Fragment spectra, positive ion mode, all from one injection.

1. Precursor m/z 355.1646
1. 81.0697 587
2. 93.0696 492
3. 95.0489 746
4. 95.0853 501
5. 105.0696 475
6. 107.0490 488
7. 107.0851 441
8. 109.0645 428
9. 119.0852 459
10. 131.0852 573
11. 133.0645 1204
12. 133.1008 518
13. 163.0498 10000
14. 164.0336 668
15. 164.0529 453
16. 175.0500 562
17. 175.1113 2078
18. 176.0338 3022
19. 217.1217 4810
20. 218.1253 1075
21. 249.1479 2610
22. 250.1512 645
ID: Tentative formulas, best first: C20H23N2O4+ (93% of fragment height). Top candidate: [M+H]+ of C20H22N2O4. Under C20H23N2O4+: fragment formulas: 217.1217 C14H17O2+, 176.0338 C9H6NO3+, 175.1113 C12H15O+, 175.0500 C9H7N2O2+, 164.0336 C8H6NO3+, 163.0498 C8H7N2O2+, 133.0645 C9H9O+, 131.0852 C10H11+, 119.0852 C9H11+, 109.0645 C7H9O+, 107.0851 C8H11+, 107.0490 C7H7O+, 105.0696 C8H9+, 95.0853 C7H11+, 95.0489 C6H7O+, 93.0696 C7H9+, 81.0697 C6H9+. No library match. Eluted at 5.0 min.

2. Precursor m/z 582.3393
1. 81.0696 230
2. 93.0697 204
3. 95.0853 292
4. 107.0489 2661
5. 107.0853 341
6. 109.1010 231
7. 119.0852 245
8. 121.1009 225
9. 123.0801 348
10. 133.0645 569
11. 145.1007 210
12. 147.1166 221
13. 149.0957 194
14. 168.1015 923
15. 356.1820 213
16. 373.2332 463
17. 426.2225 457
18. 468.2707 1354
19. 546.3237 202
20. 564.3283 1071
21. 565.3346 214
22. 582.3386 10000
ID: Best ion formula, uncertain: C34H48NO7+. Eluted at 5.0 min.
Peak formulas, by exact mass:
  81.0696 C6H9+
  93.0697 C7H9+
  95.0853 C7H11+
  107.0489 C7H7O+
  107.0853 C8H11+
  109.1010 C8H13+
  119.0852 C9H11+
  123.0801 C8H11O+
  133.0645 C9H9O+
  145.1007 C11H13+
  149.0957 C10H13O+
  168.1015 C9H14NO2+
  564.3283 C34H46NO6+
  582.3386 precursor

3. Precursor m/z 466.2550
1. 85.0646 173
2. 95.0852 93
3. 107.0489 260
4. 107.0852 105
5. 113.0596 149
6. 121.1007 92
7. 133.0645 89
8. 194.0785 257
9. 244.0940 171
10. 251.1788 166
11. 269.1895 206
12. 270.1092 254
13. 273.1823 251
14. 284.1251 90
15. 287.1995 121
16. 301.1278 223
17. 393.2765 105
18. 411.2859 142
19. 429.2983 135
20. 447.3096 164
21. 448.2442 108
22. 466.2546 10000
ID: Ion C26H37NNaO5+, likely [M+Na]+ of C26H37NO5; structure open. Eluted at 5.0 min.
Peak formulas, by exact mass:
  85.0646 C5H9O+
  95.0852 C7H11+
  107.0489 C7H7O+
  107.0852 C8H11+
  113.0596 C6H9O2+
  133.0645 C9H9O+
  194.0785 C8H13NNaO3+
  244.0940 C12H15NNaO3+
  251.1788 C19H23+
  269.1895 C19H25O+
  270.1092 C14H17NNaO3+
  273.1823 C16H26NaO2+
  284.1251 C15H19NNaO3+
  287.1995 C19H27O2+
  301.1278 C15H20NNaO4+•
  448.2442 C26H35NNaO4+
  466.2546 precursor

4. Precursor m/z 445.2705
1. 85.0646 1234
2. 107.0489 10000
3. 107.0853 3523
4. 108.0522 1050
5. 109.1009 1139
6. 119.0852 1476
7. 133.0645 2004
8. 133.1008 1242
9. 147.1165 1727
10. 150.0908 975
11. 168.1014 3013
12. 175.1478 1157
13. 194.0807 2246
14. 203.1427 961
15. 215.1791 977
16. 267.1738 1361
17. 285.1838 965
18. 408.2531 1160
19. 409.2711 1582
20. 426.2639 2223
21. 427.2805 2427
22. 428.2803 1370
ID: Fragments with one fitting formula: 150.0908 C9H12NO+, 119.0852 C9H11+, 109.1009 C8H13+, 107.0853 C8H11+, 107.0489 C7H7O+, 85.0646 C5H9O+. Formula: undetermined. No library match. Eluted at 5.0 min.

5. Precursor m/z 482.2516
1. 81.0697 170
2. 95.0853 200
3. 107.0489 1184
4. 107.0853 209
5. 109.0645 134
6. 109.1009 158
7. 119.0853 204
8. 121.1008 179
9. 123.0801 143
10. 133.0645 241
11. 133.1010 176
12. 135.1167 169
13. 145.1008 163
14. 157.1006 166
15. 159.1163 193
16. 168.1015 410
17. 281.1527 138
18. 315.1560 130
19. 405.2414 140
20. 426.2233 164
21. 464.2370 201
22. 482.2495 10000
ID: Tentative formulas, best first: C28H36NO6+ (91% of fragment height). Under C28H36NO6+: fragments: 405.2414 C27H33O3+, 281.1527 C19H21O2+, 168.1015 C9H14NO2+, 159.1163 C12H15+, 157.1006 C12H13+, 145.1008 C11H13+, 135.1167 C10H15+, 133.0645 C9H9O+, 123.0801 C8H11O+, 119.0853 C9H11+, 109.1009 C8H13+, 109.0645 C7H9O+, 107.0853 C8H11+, 107.0489 C7H7O+, 95.0853 C7H11+, 81.0697 C6H9+. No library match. Eluted at 5.0 min.

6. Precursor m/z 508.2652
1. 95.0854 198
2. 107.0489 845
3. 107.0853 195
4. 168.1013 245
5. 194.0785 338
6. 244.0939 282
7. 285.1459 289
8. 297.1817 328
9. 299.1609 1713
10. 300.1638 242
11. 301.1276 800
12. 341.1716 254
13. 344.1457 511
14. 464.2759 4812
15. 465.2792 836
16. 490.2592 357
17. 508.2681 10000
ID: Best ion formula, uncertain: C28H39NNaO6+. Eluted at 5.0 min.
Peak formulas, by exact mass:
  95.0854 C7H11+
  107.0489 C7H7O+
  107.0853 C8H11+
  168.1013 C9H14NO2+
  194.0785 C8H13NNaO3+
  244.0939 C12H15NNaO3+
  285.1459 C16H22NaO3+
  297.1817 C18H26NaO2+
  299.1609 C17H24NaO3+
  301.1276 C15H20NNaO4+•
  341.1716 C19H26NaO4+
  344.1457 C17H23NNaO5+
  464.2759 C27H39NNaO4+
  508.2681 precursor

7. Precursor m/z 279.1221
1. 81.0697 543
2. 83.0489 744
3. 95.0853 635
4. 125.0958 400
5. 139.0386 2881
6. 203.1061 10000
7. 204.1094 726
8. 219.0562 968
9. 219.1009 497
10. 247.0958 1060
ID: Ion C15H19O5+, likely [M+H]+ of C15H18O5; structure open. Eluted at 5.0 min.
Peak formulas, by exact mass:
  81.0697 C6H9+
  83.0489 C5H7O+
  95.0853 C7H11+
  125.0958 C8H13O+
  139.0386 C7H7O3+
  203.1061 C13H15O2+
  219.1009 C13H15O3+
  247.0958 C14H15O4+

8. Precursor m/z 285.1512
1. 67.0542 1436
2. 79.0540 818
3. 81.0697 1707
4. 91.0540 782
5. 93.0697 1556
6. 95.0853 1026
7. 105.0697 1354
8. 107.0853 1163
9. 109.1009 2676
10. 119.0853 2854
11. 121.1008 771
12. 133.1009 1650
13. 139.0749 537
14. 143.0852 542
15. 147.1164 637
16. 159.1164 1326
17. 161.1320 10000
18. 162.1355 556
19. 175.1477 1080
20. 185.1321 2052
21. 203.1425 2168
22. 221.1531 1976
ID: Ion C15H25O3S+, likely [M+H]+ of C15H24O3S; structure open. Eluted at 5.0 min.
Peak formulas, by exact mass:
  67.0542 C5H7+
  79.0540 C6H7+
  81.0697 C6H9+
  91.0540 C7H7+
  93.0697 C7H9+
  95.0853 C7H11+
  105.0697 C8H9+
  107.0853 C8H11+
  109.1009 C8H13+
  119.0853 C9H11+
  139.0749 C8H11O2+
  143.0852 C11H11+
  159.1164 C12H15+
  161.1320 C12H17+
  175.1477 C13H19+
  185.1321 C14H17+
  203.1425 C14H19O+
  221.1531 C14H21O2+

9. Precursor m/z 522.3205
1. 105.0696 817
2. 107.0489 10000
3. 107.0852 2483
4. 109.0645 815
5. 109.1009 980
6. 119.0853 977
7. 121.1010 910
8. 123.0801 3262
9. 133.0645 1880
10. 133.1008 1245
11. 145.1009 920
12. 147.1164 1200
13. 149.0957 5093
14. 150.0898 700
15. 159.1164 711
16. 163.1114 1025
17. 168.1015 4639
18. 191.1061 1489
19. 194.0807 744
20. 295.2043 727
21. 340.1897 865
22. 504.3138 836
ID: Tentative formulas, best first: C32H44NO5+ (96% of fragment height). Under C32H44NO5+: fragments: 340.1897 C21H26NO3+, 295.2043 C21H27O+, 194.0807 C10H12NO3+, 191.1061 C12H15O2+, 168.1015 C9H14NO2+, 163.1114 C11H15O+, 159.1164 C12H15+, 149.0957 C10H13O+, 145.1009 C11H13+, 133.0645 C9H9O+, 123.0801 C8H11O+, 119.0853 C9H11+, 109.1009 C8H13+, 109.0645 C7H9O+, 107.0852 C8H11+, 107.0489 C7H7O+, 105.0696 C8H9+. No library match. Eluted at 5.1 min.

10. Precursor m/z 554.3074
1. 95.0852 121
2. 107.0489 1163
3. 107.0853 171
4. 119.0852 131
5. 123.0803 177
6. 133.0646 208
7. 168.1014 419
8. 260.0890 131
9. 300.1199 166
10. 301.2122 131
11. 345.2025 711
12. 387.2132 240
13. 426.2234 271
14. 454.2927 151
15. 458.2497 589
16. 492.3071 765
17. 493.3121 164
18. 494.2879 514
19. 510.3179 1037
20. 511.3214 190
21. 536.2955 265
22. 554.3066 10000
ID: Best ion formula, uncertain: C30H45NNaO7+. Eluted at 5.1 min.
Peak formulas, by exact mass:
  95.0852 C7H11+
  107.0489 C7H7O+
  107.0853 C8H11+
  119.0852 C9H11+
  123.0803 C8H11O+
  133.0646 C9H9O+
  168.1014 C9H14NO2+
  260.0890 C12H15NNaO4+
  300.1199 C15H19NNaO4+
  301.2122 C18H30NaO2+
  345.2025 C19H30NaO4+
  387.2132 C21H32NaO5+
  426.2234 C23H33NNaO5+
  458.2497 C24H37NNaO6+
  492.3071 C29H43NNaO4+
  510.3179 C29H45NNaO5+
  536.2955 C30H43NNaO6+
  554.3066 precursor

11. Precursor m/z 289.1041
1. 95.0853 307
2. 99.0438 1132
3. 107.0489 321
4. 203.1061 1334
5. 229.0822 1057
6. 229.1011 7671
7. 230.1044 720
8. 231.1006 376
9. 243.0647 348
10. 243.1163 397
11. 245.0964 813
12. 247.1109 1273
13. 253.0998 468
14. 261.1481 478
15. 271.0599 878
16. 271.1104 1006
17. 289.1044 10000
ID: Ion formula C14H18NaO5+; adduct and structure open. A better scan would help confirm this. Eluted at 5.1 min.

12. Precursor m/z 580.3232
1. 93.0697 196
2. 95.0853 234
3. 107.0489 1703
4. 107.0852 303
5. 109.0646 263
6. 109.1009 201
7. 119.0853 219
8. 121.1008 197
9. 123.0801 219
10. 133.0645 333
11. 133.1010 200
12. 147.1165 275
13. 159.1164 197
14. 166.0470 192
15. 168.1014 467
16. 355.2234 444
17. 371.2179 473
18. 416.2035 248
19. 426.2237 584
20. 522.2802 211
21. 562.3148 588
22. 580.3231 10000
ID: Fragments with one fitting formula: 159.1164 C12H15+, 123.0801 C8H11O+, 119.0853 C9H11+, 109.1009 C8H13+, 109.0646 C7H9O+, 107.0852 C8H11+, 107.0489 C7H7O+, 95.0853 C7H11+, 93.0697 C7H9+. Formula: undetermined. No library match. Eluted at 5.1 min.

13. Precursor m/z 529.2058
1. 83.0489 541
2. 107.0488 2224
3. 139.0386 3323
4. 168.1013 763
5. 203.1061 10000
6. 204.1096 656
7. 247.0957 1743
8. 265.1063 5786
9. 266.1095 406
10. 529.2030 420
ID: Best ion formula, uncertain: C28H33O10+. This ion alone may not settle the call. Eluted at 5.1 min.
Peak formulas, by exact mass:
  83.0489 C5H7O+
  107.0488 C7H7O+
  139.0386 C7H7O3+
  203.1061 C13H15O2+
  247.0957 C14H15O4+
  265.1063 C14H17O5+
  529.2030 precursor

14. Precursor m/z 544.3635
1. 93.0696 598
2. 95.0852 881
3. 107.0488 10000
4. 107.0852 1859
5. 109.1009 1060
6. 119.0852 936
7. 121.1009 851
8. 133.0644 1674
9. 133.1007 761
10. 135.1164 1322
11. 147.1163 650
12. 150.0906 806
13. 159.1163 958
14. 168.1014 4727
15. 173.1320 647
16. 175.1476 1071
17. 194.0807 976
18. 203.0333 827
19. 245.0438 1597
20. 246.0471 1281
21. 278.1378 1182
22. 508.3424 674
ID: Best ion formula, uncertain: C32H50NO6+. Eluted at 5.1 min.
Peak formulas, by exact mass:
  93.0696 C7H9+
  95.0852 C7H11+
  107.0488 C7H7O+
  107.0852 C8H11+
  109.1009 C8H13+
  119.0852 C9H11+
  133.0644 C9H9O+
  135.1164 C10H15+
  150.0906 C9H12NO+
  159.1163 C12H15+
  168.1014 C9H14NO2+
  173.1320 C13H17+
  175.1476 C13H19+
  194.0807 C10H12NO3+
  203.0333 C11H7O4+
  245.0438 C13H9O5+
  278.1378 C15H20NO4+
  508.3424 C32H46NO4+

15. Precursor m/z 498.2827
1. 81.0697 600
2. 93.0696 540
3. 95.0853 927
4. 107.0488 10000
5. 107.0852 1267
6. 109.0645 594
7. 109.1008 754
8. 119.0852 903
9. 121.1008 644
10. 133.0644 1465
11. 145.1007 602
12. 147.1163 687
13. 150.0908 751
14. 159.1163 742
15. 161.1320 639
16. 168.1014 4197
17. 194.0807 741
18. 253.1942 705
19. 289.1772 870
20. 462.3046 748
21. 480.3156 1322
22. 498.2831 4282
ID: Ion C29H40NO6+, likely [M+H]+ of C29H39NO6; structure open. Eluted at 5.2 min.
Peak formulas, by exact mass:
  81.0697 C6H9+
  93.0696 C7H9+
  95.0853 C7H11+
  107.0488 C7H7O+
  107.0852 C8H11+
  109.0645 C7H9O+
  109.1008 C8H13+
  119.0852 C9H11+
  133.0644 C9H9O+
  145.1007 C11H13+
  150.0908 C9H12NO+
  159.1163 C12H15+
  161.1320 C12H17+
  168.1014 C9H14NO2+
  194.0807 C10H12NO3+
  253.1942 C19H25+
  498.2831 precursor

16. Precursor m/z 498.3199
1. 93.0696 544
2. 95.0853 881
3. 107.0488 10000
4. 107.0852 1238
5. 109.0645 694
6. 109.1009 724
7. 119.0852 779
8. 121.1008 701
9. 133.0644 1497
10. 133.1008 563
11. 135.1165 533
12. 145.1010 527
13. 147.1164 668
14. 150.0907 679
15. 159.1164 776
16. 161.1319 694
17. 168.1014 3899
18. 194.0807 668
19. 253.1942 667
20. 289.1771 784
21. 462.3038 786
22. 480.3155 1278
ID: Best ion formula, uncertain: C30H44NO5+. This ion alone may not settle the call. Eluted at 5.2 min.
Peak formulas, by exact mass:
  93.0696 C7H9+
  95.0853 C7H11+
  107.0488 C7H7O+
  107.0852 C8H11+
  109.0645 C7H9O+
  109.1009 C8H13+
  119.0852 C9H11+
  133.0644 C9H9O+
  135.1165 C10H15+
  145.1010 C11H13+
  150.0907 C9H12NO+
  159.1164 C12H15+
  161.1319 C12H17+
  168.1014 C9H14NO2+
  194.0807 C10H12NO3+
  253.1942 C19H25+

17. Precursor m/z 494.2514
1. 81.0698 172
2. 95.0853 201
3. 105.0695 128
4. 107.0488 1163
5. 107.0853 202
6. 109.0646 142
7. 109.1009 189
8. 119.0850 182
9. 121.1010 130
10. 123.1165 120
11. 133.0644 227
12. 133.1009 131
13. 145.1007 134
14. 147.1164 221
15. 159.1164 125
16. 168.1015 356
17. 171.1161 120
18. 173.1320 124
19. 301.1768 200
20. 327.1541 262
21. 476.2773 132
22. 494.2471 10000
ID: Fragments with one fitting formula: 173.1320 C13H17+, 171.1161 C13H15+, 159.1164 C12H15+, 145.1007 C11H13+, 123.1165 C9H15+, 119.0850 C9H11+, 109.1009 C8H13+, 109.0646 C7H9O+, 107.0853 C8H11+, 107.0488 C7H7O+, 105.0695 C8H9+, 95.0853 C7H11+, 81.0698 C6H9+. Tentative formulas, best first: C29H36NO6+ (85% of fragment height). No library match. Eluted at 5.2 min.

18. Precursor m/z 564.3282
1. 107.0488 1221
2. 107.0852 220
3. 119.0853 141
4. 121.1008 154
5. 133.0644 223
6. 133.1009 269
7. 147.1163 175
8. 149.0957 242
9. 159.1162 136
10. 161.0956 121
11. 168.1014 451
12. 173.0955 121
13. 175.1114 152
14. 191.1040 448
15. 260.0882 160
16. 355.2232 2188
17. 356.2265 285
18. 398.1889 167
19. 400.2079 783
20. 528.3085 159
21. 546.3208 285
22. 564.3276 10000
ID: Fragments with one fitting formula: 159.1162 C12H15+, 149.0957 C10H13O+, 119.0853 C9H11+, 107.0852 C8H11+, 107.0488 C7H7O+. Tentative formulas, best first: C32H47NNaO6+ (87% of fragment height). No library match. Eluted at 5.2 min.

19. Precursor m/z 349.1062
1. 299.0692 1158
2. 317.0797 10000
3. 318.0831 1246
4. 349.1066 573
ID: Ion C21H17O5+, likely [M+H]+ of C21H16O5; structure open. Eluted at 5.2 min.
Peak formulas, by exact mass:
  299.0692 C20H11O3+
  317.0797 C20H13O4+
  349.1066 precursor

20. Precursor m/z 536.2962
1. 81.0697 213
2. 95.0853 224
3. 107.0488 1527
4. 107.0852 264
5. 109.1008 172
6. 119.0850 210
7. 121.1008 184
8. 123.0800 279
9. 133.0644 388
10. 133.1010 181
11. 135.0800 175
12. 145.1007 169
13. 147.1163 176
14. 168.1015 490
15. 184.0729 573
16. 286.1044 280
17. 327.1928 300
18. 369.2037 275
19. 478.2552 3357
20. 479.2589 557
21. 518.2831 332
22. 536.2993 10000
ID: Best ion formula, uncertain: C30H43NNaO6+. This ion alone may not settle the call. Eluted at 5.2 min.
Peak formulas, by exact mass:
  81.0697 C6H9+
  95.0853 C7H11+
  107.0488 C7H7O+
  107.0852 C8H11+
  109.1008 C8H13+
  119.0850 C9H11+
  123.0800 C8H11O+
  133.0644 C9H9O+
  135.0800 C9H11O+
  145.1007 C11H13+
  168.1015 C9H14NO2+
  184.0729 C10H11NNaO+
  286.1044 C14H17NNaO4+
  327.1928 C19H28NaO3+
  478.2552 C27H37NNaO5+
  536.2993 precursor

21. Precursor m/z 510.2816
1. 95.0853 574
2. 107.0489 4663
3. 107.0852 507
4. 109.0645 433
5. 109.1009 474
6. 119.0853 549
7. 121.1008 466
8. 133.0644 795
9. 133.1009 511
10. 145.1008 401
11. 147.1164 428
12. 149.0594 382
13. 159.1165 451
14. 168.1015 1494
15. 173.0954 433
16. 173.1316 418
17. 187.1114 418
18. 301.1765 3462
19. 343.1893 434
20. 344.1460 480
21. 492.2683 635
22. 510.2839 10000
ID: Best ion formula, uncertain: C30H40NO6+. A better scan would help confirm this. Eluted at 5.2 min.
Peak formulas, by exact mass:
  95.0853 C7H11+
  107.0489 C7H7O+
  107.0852 C8H11+
  109.0645 C7H9O+
  109.1009 C8H13+
  119.0853 C9H11+
  133.0644 C9H9O+
  145.1008 C11H13+
  149.0594 C9H9O2+
  159.1165 C12H15+
  168.1015 C9H14NO2+
  173.0954 C12H13O+
  173.1316 C13H17+
  187.1114 C13H15O+
  343.1893 C21H27O4+
  510.2839 precursor

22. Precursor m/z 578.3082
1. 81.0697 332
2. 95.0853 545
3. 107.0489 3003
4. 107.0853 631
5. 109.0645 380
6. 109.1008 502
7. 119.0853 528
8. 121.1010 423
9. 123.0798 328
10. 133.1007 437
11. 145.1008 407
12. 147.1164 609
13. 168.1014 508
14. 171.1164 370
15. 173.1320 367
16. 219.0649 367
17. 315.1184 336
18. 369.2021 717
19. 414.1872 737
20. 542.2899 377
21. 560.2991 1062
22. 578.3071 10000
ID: Mass differences fit H2O to 560.2991. Fragments with one fitting formula: 173.1320 C13H17+, 171.1164 C13H15+, 145.1008 C11H13+, 123.0798 C8H11O+, 119.0853 C9H11+, 109.1008 C8H13+, 109.0645 C7H9O+, 107.0853 C8H11+, 107.0489 C7H7O+, 95.0853 C7H11+, 81.0697 C6H9+. Tentative formulas, best first: C29H49NNaO7S+ (100% of fragment height). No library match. Eluted at 5.2 min.

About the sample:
Source: Alternaria
MS platform: Q Exactive
Sample: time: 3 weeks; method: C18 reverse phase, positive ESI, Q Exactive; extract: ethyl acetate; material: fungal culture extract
Study: Chemical and Genetic Fungal Diversity
Accession: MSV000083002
